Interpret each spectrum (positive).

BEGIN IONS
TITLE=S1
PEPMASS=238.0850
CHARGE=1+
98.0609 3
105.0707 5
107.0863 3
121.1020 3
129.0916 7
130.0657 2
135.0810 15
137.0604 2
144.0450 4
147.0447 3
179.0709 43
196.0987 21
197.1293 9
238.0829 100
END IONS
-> Small ions: 135.0810 C9H11O+, 129.0916 C7H13O2+, 107.0863 C8H11+, 105.0707 C8H9+, 98.0609 C5H8NO+. Formula: undetermined. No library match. tR 4.0 min.

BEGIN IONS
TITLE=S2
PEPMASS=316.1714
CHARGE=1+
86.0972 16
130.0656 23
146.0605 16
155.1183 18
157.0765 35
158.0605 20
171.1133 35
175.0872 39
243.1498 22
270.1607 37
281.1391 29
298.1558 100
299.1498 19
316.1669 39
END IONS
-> Small ions: 130.0656 C9H8N+, 86.0972 C5H12N+. Often a marker: 130.0656 (indole methylene), 86.0972 (leucine or isoleucine immonium); isomers are possible. Formula: undetermined. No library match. tR 4.0 min.

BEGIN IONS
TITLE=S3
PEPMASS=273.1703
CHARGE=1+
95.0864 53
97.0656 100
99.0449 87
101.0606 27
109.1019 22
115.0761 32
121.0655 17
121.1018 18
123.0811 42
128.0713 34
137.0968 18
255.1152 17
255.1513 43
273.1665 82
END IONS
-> Small ions: 137.0968 C9H13O+, 123.0811 C8H11O+, 121.1018 C9H13+, 115.0761 C6H11O2+, 109.1019 C8H13+, 101.0606 C5H9O2+, 99.0449 C5H7O2+, 97.0656 C6H9O+, 95.0864 C7H11+. Formula: undetermined. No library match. tR 4.0 min.

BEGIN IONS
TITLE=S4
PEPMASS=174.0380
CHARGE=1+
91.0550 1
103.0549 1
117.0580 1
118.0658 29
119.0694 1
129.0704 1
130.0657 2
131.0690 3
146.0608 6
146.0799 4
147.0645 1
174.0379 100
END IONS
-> Candidate ion formulas, none certain: C10H8NS+ 0.96. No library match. tR 4.0 min.

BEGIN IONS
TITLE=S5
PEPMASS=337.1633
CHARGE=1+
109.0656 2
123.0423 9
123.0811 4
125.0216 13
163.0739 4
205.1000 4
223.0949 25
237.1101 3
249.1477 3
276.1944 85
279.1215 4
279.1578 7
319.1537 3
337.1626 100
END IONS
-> Best ion formula, uncertain: C16H26NaO6+. tR 4.1 min.

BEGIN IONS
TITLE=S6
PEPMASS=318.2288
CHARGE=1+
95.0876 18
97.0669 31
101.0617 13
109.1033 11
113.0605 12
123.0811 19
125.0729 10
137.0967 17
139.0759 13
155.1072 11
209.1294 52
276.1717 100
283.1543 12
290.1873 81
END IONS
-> Small ions: 155.1072 C9H15O2+, 113.0605 C6H9O2+. Formula: undetermined. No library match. tR 4.1 min.

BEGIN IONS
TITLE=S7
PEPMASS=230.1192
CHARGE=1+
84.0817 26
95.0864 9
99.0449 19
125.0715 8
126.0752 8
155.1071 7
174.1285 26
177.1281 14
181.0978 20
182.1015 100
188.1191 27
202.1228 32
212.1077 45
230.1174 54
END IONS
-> Neutral losses: H2O to 212.1077. Small ions: 174.1285 C12H16N+, 99.0449 C5H7O2+, 95.0864 C7H11+, 84.0817 C5H10N+. Often a marker: 84.0817 (lysine or pipecolate immonium); isomers are possible. Formula: undetermined. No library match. tR 4.1 min.

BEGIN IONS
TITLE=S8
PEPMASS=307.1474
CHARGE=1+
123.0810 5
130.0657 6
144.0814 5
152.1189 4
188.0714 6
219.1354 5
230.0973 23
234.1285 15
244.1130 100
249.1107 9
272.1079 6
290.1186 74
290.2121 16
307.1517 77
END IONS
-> Small ions: 144.0814 C10H10N+, 130.0657 C9H8N+, 123.0810 C8H11O+. Formula: undetermined. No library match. tR 4.1 min.

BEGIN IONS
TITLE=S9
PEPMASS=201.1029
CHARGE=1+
86.0973 2
123.0559 2
123.0811 5 C8H11O+
130.0657 1
132.0813 1
141.0664 11
151.0759 4
156.0814 6 C11H10N+
159.0923 8 C10H11N2+
171.0923 4 C11H11N2+
173.1292 2
183.0924 60 C12H11N2+
184.0763 3 C12H10NO+
201.1030 100 C12H13N2O+ (precursor)
END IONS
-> C12H13N2O+; most likely C12H12N2O as [M+H]+. No structure assigned. A better scan would help confirm this. Estimated probability 0.78. tR 4.1 min.

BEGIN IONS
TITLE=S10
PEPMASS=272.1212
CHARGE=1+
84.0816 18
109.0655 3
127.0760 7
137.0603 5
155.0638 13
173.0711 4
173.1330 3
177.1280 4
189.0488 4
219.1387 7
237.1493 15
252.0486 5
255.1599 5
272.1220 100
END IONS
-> Small ions: 84.0816 C5H10N+. Often a marker: 84.0816 (lysine or pipecolate immonium); isomers are possible. Formula: undetermined. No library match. tR 4.1 min.

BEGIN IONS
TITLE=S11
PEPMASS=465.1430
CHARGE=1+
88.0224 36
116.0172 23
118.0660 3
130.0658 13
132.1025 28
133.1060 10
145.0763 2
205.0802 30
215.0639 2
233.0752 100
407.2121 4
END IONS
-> The ion at 233.0752 would be the monomer if this is a proton-bound dimer. Small ions: 132.1025 C6H14NO2+, 130.0658 C9H8N+. Candidate ion formulas, none certain: C24H25N4O2S2+ 0.32. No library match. tR 4.1 min.

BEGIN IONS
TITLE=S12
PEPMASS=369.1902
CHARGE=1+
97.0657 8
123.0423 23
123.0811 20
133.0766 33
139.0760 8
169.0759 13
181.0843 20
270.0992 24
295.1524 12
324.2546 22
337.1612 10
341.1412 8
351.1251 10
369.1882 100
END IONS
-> Small ions: 133.0766 C8H9N2+, 123.0811 C8H11O+, 97.0657 C6H9O+. Candidate ion formulas, none certain: C15H25N6O5+ 0.29. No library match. tR 4.2 min.

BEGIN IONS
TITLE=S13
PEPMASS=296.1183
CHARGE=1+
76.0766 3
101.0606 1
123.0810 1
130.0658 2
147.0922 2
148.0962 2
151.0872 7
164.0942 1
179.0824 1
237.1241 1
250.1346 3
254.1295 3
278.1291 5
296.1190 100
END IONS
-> Small ions: 164.0942 C7H10N5+, 151.0872 C8H11N2O+, 147.0922 C9H11N2+, 130.0658 C9H8N+, 123.0810 C8H11O+, 101.0606 C5H9O2+, 76.0766 C3H10NO+. Often a marker: 130.0658 (indole methylene); isomers are possible. Formula: undetermined. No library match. tR 4.2 min.

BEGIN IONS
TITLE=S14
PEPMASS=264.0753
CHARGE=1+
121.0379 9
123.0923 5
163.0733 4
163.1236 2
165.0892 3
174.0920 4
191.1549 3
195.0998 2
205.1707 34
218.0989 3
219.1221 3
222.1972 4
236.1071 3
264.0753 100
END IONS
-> Small ions: 123.0923 C7H11N2+. Formula: undetermined. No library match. tR 4.2 min.

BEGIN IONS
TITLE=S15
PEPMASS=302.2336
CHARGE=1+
86.0973 22 C5H12N+
95.0863 18 C7H11+
120.0814 92 C8H10N+
133.1017 19 C10H13+
147.1173 40 C11H15+
159.1173 19 C12H15+
161.1330 23 C12H17+
213.1644 29 C16H21+
216.1389 19
231.1750 26 C16H23O+
249.1856 59 C16H25O2+
261.1605 100
266.2122 52 C16H28NO2+
284.2228 47 C16H30NO3+
END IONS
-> Best ion formula, uncertain: C16H32NO4+. Estimated probability 0.81. tR 4.2 min.

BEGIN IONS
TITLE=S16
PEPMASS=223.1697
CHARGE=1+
97.0656 17 C6H9O+
105.0343 11 C7H5O+
109.0655 13 C7H9O+
133.1017 29 C10H13+
144.0687 21
145.1016 13 C11H13+
159.1174 34 C12H15+
165.0916 10 C10H13O2+
169.1017 14
177.1280 66 C12H17O+
187.1124 39
187.1485 13 C14H19+
205.1230 100
223.1662 12
END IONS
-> Ion formula C14H23O2+; adduct and structure open. Estimated probability 0.99. tR 4.2 min.

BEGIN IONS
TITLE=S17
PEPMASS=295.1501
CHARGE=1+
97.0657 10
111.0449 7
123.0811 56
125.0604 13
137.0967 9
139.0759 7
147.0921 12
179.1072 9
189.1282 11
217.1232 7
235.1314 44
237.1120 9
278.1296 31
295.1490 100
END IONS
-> Small ions: 111.0449 C6H7O2+, 97.0657 C6H9O+. Formula: undetermined. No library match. tR 4.2 min.

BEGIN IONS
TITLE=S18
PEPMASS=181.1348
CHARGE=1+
95.0863 3 C7H11+
97.0768 5 C5H9N2+
121.1018 5 C9H13+
122.0688 3
123.0811 18 C8H11O+
125.0716 3 C6H9N2O+
139.0868 3 C7H11N2O+
152.0950 17 C8H12N2O+•
153.1028 2 C8H13N2O+
153.1390 2 C9H17N2+
163.1122 2
163.1240 5 C10H15N2+
166.1107 2 C9H14N2O+•
181.1342 100 C10H17N2O+ (precursor)
END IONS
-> C10H17N2O+; most likely C10H16N2O as [M+H]+. No structure assigned. Estimated probability 0.86. tR 4.2 min.

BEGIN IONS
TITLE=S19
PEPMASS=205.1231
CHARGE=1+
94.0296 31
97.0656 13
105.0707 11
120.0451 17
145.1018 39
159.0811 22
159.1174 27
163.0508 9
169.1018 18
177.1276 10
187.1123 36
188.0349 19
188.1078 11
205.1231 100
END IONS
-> Neutral losses: H2O to 187.1123, CH2O2 to 159.1174, C2H6O to 159.0811, C2H4O2 to 145.1018. Small ions: 159.1174 C12H15+, 145.1018 C11H13+, 105.0707 C8H9+, 97.0656 C6H9O+. Formula: undetermined. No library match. tR 4.2 min.

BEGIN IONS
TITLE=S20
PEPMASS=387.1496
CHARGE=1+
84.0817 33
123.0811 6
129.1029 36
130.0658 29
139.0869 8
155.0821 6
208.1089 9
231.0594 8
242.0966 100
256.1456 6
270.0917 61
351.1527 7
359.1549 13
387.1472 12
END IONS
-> Neutral losses: CO to 359.1549. Candidate ion formulas, none certain: C19H23N4O3S+ 0.76. Top candidate: [M+H]+ of C19H22N4O3S. Assuming C19H23N4O3S+: main product ions: 359.1549 C18H23N4O2S+, 270.0917 C11H16N3O3S+, 256.1456 C15H18N3O+, 231.0594 C12H11N2OS+, 208.1089 C10H14N3O2+, 155.0821 C7H11N2O2+, 139.0869 C7H11N2O+, 130.0658 C9H8N+, 129.1029 C6H13N2O+, 123.0811 C8H11O+, 84.0817 C5H10N+. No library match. tR 4.3 min.

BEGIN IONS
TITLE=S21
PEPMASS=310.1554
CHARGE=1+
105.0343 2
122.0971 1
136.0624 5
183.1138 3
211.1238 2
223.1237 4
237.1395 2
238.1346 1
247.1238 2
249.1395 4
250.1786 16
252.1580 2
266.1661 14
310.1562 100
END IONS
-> Neutral losses: CO2 to 266.1661. Small ions: 136.0624 C5H6N5+, 122.0971 C8H12N+. Often a marker: 136.0624 (protonated adenine); isomers are possible. Formula: undetermined. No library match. tR 4.3 min.

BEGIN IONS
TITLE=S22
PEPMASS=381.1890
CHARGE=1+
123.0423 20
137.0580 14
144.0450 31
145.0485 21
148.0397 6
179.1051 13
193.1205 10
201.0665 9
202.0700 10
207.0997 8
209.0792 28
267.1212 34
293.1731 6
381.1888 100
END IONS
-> Formula: undetermined. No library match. tR 4.3 min.

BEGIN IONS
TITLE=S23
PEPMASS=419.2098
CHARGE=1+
91.0551 28 C7H7+
97.0657 4 C6H9O+
105.0707 42 C8H9+
116.0714 13 C5H10NO2+
123.0811 5 C8H11O+
128.0713 43 C6H10NO2+
129.0748 15
147.0560 4 C8H7N2O+
156.0659 6 C7H10NO3+
234.0925 6 C16H12NO+
251.1189 100 C16H15N2O+
276.1440 10
391.2147 7 C23H27N4O2+
419.2075 18 C24H27N4O3+ (precursor)
END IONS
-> Best ion formula, uncertain: C24H27N4O3+. Estimated probability 0.65. tR 4.3 min.

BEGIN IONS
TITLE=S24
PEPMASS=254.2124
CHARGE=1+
81.0708 25 C6H9+
95.0864 52 C7H11+
107.0863 24 C8H11+
109.1020 24 C8H13+
111.0812 19 C7H11O+
119.0862 19 C9H11+
121.1018 53 C9H13+
135.1174 27 C10H15+
145.1016 19
147.1173 100
201.1645 71 C15H21+
219.1752 34 C15H23O+
237.1857 74 C15H25O2+
254.2123 36 C15H28NO2+ (precursor)
END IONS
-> Ion formula C15H28NO2+; adduct and structure open. Estimated probability 1.00. tR 4.3 min.

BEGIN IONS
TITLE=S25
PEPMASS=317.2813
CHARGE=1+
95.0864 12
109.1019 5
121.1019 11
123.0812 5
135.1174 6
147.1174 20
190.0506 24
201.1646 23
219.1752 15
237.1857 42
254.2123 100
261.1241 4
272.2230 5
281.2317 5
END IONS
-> Small ions: 95.0864 C7H11+. Formula: undetermined. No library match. tR 4.3 min.

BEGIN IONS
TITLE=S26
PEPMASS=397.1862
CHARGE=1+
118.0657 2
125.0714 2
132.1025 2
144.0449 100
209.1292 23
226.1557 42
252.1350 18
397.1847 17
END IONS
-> Candidate ion formulas, none certain: C19H26N4NaO4+ 0.12. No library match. tR 4.3 min.

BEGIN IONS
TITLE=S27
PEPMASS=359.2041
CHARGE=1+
95.0863 6 C7H11+
97.0657 15 C6H9O+
101.0606 6 C5H9O2+
109.0656 5 C7H9O+
115.0761 13 C6H11O2+
121.1020 5 C9H13+
123.0812 11 C8H11O+
137.0968 7 C9H13O+
169.0765 9 C11H9N2+
170.0800 9
177.0891 100 C7H9N6+
207.0999 37
275.1037 8
283.1531 5 C11H19N6O3+
END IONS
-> Best ion formula, uncertain: C14H27N6O5+. A better scan would help confirm this. Estimated probability 0.85. tR 4.3 min.
Possible structures for C14H28N6O6 [M+H-H2O]+ (probability): COCN(CO)c1nc(N(COC)COC)nc(N(COC)COC)n1, p=0.30; not listed, p=0.70

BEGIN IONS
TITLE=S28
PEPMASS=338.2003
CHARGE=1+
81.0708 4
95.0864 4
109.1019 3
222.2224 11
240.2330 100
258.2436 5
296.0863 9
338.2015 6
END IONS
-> Candidate ion formulas, none certain: C15H32NO5S+ 0.65. Top candidate: [M+H]+ of C15H31NO5S. Assuming C15H32NO5S+: fragment formulas: 258.2436 C15H32NO2+, 240.2330 C15H30NO+, 95.0864 C7H11+. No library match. tR 4.3 min.

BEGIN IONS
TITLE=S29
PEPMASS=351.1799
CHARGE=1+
123.0424 3 C5H8NaO2+
123.0811 6 C8H11O+
139.0762 2 C8H11O2+
169.0478 4 C6H10NaO4+
179.0687 4 C8H12NaO3+
205.1208 13 C11H18NaO2+
237.1101 2 C11H18NaO4+
253.1054 3 C11H18NaO5+
275.1265 3 C14H20NaO4+
293.1374 19 C14H22NaO5+
293.1733 3 C15H26NaO4+
319.2029 5
333.1685 3 C17H26NaO5+
351.1793 100 C17H28NaO6+ (precursor)
END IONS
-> Best ion formula, uncertain: C17H28NaO6+. Estimated probability 0.75. tR 4.3 min.

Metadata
The study covers: Epicoccum, Bacillus
Instrument: Q Exactive
Preparation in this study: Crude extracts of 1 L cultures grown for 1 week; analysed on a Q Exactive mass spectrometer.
Time: 1 week
Material: crude extract of culture
Data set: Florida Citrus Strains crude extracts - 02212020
